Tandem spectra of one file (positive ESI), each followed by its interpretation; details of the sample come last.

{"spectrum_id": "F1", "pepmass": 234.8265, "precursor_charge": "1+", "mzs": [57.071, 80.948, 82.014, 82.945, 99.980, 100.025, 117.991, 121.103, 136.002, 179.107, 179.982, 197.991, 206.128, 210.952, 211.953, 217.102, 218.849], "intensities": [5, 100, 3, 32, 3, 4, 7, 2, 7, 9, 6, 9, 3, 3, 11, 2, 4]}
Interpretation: Reads as inorganic or metal-containing ion. (p = 0.80). Retention time: 0.7 min.

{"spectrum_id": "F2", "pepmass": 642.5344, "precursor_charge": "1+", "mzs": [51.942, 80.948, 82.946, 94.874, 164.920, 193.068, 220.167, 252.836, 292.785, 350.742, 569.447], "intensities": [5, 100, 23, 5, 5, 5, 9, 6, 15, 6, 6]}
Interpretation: Reads as inorganic or metal-containing ion. (p = 0.80). Retention time: 0.7 min.

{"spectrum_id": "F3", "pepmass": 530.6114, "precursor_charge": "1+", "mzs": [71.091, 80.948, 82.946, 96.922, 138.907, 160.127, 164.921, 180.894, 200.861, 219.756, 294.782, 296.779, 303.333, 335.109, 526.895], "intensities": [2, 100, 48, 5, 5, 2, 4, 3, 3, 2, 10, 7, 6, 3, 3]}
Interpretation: Reads as inorganic or metal-containing ion. (p = 0.80). Retention time: 0.7 min.

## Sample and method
Source given for the study: environmental samples
MS platform: Q Exactive HF
Study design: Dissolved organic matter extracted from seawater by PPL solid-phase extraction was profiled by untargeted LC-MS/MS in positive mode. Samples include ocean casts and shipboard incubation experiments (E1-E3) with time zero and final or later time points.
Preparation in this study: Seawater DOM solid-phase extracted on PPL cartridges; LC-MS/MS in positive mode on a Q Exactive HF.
Material: seawater dissolved organic matter
Extract: PPL solid-phase extraction
Setting: incubation experiment E2
Method: LC-MS/MS positive mode, Q Exactive HF
Project: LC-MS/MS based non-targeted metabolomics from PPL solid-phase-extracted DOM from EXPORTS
Tags: DOM, LC-MS/MS
MassIVE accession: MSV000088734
